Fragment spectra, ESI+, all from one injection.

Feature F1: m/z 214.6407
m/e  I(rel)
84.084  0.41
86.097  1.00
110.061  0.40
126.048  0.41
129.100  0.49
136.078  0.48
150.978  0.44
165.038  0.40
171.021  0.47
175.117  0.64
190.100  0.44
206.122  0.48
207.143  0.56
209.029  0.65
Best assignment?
Formula: undetermined. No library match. RT 50 s.

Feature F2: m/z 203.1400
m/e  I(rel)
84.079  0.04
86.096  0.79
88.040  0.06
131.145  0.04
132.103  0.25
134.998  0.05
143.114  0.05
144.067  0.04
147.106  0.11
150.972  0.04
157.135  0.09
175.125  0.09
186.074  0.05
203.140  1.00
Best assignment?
C9H19N2O3+; most likely C9H18N2O3 as [M+H]+. No structure assigned. Estimated probability 0.84. RT 50 s.
Candidates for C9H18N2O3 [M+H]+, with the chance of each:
Ala-Ile, CCC(C)C(NC(=O)C(C)N)C(=O)O 0.14
Ala-Leu, CC(C)CC(NC(=O)C(C)N)C(=O)O 0.12
other 0.74
Peak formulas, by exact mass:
86.096: C5H12N+ (loss of C4H7NO3)
88.040: C3H6NO2+ (loss of C6H13NO)
132.103: C6H14NO2+ (loss of C3H5NO)
144.067: C6H10NO3+ (loss of C3H9N)
157.135: C8H17N2O+ (loss of CH2O2)
203.140: C9H19N2O3+ precursor

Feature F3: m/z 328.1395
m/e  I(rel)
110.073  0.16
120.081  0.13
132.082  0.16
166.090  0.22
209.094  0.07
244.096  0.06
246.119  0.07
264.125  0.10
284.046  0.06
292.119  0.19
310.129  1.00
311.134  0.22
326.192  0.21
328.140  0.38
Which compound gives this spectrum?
[M+H]+ of C15H21NO7; a weak lead is O=CC(NC(Cc1ccccc1)C(=O)O)C(O)C(O)C(O)CO or something close to it. Estimated probability 0.58. RT 41 s.
Candidates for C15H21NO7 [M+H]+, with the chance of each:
O=CC(NC(Cc1ccccc1)C(=O)O)C(O)C(O)C(O)CO 0.19
other 0.81
Peak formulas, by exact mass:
120.081: C8H10N+
132.082: C9H10N+ (loss of C6H12O7)
244.096: C14H14NO3+ (loss of CH8O4)
264.125: C14H18NO4+ (loss of CH2O2 + H2O)
292.119: C15H18NO5+ (loss of 2 H2O)
310.129: C15H20NO6+ (loss of H2O)
328.140: C15H22NO7+ precursor

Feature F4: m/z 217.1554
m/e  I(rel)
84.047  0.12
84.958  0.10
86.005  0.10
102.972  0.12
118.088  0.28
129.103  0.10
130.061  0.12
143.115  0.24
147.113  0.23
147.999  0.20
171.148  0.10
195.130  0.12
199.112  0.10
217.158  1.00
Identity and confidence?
Small ions: 147.113 C6H15N2O2+. Formula: undetermined. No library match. RT 47 s.

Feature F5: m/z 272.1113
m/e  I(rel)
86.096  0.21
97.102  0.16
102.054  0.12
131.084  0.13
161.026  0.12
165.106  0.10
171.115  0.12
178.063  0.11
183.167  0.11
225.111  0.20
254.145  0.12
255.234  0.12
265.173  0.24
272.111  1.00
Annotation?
Small ions: 102.054 C4H8NO2+, 86.096 C5H12N+. Possible markers: 86.096 (leucine or isoleucine immonium). Formula: undetermined. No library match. RT 49 s.

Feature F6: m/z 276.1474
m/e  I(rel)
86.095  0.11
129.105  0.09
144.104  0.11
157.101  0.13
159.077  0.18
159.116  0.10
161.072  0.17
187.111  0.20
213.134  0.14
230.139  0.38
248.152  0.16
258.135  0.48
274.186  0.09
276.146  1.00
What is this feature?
Neutral losses: CO to 248.152, C5H8O4 to 144.104. Small ions: 144.104 C7H14NO2+, 86.095 C5H12N+. Possible markers: 86.095 (leucine or isoleucine immonium). Formula: undetermined. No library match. RT 43 s.

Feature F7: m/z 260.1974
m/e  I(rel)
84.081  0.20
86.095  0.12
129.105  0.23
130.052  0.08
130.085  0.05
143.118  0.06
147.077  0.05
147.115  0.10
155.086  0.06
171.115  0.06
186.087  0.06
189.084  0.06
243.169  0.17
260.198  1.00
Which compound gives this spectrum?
Composition C12H26N3O3+; not identified further. RT 42 s.

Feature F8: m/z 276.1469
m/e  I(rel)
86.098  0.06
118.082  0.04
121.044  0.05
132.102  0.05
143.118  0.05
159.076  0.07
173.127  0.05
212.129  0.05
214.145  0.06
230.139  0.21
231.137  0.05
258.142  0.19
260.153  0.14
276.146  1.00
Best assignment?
Best ion formula, uncertain: C12H22NO6+. A better scan would help confirm this. RT 45 s.

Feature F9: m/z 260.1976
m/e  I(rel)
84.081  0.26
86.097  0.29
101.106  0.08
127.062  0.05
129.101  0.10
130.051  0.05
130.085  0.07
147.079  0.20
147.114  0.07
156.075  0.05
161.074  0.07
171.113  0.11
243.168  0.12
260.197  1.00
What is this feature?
C12H26N3O3+; most likely C12H25N3O3 as [M+H]+. No structure assigned. RT 41 s.

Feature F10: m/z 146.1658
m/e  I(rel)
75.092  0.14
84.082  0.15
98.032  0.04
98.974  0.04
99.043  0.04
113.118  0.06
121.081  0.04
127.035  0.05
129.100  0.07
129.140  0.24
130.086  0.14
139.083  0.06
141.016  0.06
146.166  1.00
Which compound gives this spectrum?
C7H20N3+; most likely C7H19N3 as [M+H]+. No structure assigned. RT 41 s.

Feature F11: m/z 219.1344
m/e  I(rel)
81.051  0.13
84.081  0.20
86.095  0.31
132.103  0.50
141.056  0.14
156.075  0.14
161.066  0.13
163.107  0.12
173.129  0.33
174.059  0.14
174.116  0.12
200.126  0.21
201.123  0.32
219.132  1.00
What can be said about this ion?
Neutral losses: H2O to 201.123, CH2O2 to 173.129. Formula candidates: C9H19N2O4+, score 0.74. The first would be C9H18N2O4 as [M+H]+. Assuming C9H19N2O4+: main product ions: 201.123 C9H17N2O3+, 173.129 C8H17N2O2+, 141.056 C7H9O3+, 132.103 C6H14NO2+, 84.081 C5H10N+. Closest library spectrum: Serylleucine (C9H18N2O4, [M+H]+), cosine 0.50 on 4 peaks; too weak to name it. RT 48 s.

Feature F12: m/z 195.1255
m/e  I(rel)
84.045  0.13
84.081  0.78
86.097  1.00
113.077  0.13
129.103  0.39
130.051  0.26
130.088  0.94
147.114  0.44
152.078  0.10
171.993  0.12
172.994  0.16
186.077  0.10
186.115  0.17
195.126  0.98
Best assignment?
Small ions: 86.097 C5H12N+, 84.081 C5H10N+, 84.045 C4H6NO+. Possible markers: 86.097 (leucine or isoleucine immonium), 84.081 (lysine or pipecolate immonium). Formula: undetermined. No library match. RT 40 s.

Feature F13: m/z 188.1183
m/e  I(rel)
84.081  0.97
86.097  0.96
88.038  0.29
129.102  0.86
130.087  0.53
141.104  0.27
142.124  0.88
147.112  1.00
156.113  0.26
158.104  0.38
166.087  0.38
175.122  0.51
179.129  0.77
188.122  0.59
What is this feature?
Small ions: 142.124 C8H16NO+, 141.104 C7H13N2O+, 86.097 C5H12N+, 84.081 C5H10N+. Possible markers: 86.097 (leucine or isoleucine immonium), 84.081 (lysine or pipecolate immonium). Formula: undetermined. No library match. RT 41 s.

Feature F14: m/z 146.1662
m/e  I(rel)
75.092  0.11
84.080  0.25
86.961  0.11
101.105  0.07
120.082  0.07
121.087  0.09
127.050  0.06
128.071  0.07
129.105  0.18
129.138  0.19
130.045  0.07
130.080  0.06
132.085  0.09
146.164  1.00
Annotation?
Composition C7H20N3+; not identified further. A better scan would help confirm this. RT 42 s.

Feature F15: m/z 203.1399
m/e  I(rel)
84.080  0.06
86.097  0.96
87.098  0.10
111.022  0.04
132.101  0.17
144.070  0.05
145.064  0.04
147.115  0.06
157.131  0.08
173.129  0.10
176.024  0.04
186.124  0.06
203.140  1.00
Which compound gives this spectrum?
C9H19N2O3+; most likely C9H18N2O3 as [M+H]+. No structure assigned. Class: Carboxylic acids and derivatives. Estimated probability 0.89. RT 52 s.
Candidates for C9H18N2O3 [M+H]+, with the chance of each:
Ala-Leu, CC(C)CC(NC(=O)C(C)N)C(=O)O 0.48
Ala-Ile, CCC(C)C(NC(=O)C(C)N)C(=O)O 0.10
other 0.42
Peak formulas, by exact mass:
84.080: C5H10N+ (loss of C4H9NO3)
86.097: C5H12N+ (loss of C4H7NO3)
132.101: C6H14NO2+ (loss of C3H5NO)
173.129: C8H17N2O2+ (loss of CH2O)
203.140: C9H19N2O3+ precursor

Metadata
Source: Mus musculus
Mass spectrometer: maXis
Method: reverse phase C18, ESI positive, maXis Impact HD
Material: feces
Extract: ethanol-water (9:1)
Title: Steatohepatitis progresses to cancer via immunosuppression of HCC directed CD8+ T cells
